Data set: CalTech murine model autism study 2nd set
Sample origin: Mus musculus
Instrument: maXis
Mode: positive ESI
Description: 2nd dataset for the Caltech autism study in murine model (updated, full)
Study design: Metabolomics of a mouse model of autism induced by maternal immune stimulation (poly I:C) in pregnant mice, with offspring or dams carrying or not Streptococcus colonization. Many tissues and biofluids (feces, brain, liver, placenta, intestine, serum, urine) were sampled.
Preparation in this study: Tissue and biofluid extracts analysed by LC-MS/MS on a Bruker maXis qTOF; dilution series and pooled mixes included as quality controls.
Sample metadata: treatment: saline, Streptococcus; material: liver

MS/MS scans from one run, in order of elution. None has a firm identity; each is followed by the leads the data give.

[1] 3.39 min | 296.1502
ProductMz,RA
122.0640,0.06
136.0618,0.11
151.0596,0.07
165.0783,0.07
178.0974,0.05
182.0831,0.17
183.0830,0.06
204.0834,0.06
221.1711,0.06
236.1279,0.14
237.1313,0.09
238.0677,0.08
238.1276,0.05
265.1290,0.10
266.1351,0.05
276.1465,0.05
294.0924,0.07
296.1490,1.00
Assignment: Tentative composition C15H22NO5+.

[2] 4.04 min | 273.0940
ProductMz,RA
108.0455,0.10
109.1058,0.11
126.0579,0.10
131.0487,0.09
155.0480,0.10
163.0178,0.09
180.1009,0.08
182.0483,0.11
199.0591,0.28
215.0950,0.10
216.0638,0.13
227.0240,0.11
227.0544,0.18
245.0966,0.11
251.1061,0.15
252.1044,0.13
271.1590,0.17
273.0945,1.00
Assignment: No confident match or formula.

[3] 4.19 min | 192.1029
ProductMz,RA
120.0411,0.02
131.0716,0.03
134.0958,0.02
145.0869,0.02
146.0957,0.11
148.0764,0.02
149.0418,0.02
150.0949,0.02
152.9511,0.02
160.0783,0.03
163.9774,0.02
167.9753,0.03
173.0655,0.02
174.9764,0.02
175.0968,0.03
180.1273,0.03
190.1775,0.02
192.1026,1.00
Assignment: Ion formula C11H14NO2+; adduct and structure open.

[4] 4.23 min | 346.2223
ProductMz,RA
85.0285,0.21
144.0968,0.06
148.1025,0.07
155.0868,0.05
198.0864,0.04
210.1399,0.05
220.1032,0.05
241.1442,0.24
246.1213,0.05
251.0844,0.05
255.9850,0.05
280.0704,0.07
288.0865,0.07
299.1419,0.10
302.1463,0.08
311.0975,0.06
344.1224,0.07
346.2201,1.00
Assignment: Fragments with one fitting formula: 155.0868 C12H11+, 85.0285 C4H5O2+.

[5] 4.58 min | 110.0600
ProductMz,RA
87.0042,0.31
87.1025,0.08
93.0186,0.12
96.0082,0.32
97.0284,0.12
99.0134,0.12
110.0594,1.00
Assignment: Tentative composition C6H8NO+.

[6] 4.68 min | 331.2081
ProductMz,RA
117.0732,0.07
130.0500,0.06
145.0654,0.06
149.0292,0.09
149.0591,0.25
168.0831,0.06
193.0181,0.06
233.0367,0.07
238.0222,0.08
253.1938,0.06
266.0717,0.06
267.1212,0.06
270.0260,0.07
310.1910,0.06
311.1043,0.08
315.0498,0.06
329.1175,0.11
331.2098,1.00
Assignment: Fragments with one fitting formula: 130.0500 C5H8NO3+.

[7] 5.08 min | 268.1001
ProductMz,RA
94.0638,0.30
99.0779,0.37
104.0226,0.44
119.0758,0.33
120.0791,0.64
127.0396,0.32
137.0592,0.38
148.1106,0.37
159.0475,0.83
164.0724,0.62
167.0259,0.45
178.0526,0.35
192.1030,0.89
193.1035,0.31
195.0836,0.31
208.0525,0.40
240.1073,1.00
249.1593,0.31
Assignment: Tentative formulas, best first: C13H18NO3S+, score 0.32.

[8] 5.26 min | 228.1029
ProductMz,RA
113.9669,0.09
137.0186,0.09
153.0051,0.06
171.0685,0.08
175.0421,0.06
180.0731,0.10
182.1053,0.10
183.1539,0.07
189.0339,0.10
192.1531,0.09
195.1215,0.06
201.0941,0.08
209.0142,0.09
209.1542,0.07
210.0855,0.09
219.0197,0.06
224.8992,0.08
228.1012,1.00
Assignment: Ion formula C14H14NO2+; adduct and structure open. This scan alone may not settle the call.

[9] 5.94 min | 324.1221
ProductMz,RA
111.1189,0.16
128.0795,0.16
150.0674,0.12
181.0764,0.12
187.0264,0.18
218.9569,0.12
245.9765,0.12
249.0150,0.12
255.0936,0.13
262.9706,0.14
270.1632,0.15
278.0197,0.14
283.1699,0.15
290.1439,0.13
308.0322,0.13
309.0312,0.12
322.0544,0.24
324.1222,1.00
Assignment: Tentative composition C17H19NNaO4+. This ion alone may not settle the call. Some main peaks are unassigned, so the spectrum may be mixed.

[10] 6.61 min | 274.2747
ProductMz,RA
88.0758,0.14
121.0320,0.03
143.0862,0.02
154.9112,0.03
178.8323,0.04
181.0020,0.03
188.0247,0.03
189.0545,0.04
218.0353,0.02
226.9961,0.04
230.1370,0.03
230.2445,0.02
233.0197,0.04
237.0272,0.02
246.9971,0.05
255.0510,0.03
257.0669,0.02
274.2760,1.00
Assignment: Ion formula C16H36NO2+; adduct and structure open.

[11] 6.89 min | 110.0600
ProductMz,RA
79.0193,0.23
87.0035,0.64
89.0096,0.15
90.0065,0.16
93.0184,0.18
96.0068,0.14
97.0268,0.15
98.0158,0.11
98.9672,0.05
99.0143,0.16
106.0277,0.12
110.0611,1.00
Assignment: Tentative composition C6H8NO+. Some main peaks are unassigned, so the spectrum may be mixed.

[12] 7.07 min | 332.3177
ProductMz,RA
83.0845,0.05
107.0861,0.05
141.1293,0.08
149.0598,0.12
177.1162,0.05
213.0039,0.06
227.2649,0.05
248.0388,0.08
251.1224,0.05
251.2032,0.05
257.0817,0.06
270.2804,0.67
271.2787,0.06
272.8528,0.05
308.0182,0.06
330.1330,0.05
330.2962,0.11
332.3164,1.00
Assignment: Tentative composition C19H42NO3+. This scan alone may not settle the call.
Peak assignments: 83.0845 C6H11+; 107.0861 C8H11+; 270.2804 C17H36NO+ (C2H6O2 lost); 332.3164 precursor

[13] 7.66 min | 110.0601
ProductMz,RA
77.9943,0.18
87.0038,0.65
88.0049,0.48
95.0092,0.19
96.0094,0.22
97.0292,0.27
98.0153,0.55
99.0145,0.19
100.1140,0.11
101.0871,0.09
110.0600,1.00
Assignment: Ion formula C6H8NO+; adduct and structure open. Some main peaks are unassigned, so the spectrum may be mixed.

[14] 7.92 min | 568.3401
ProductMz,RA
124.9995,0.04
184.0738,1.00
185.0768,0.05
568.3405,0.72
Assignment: Likely the lipid LPC 22:6 (C30H50NO7P, [M+H]+).
Peak assignments: 124.9995 C2H6O4P+; 184.0738 C5H15NO4P+; 568.3405 precursor

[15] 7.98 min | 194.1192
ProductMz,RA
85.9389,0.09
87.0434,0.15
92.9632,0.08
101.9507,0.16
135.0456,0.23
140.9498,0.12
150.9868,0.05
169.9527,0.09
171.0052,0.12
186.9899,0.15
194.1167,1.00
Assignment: Tentative composition C11H16NO2+. This scan alone may not settle the call.
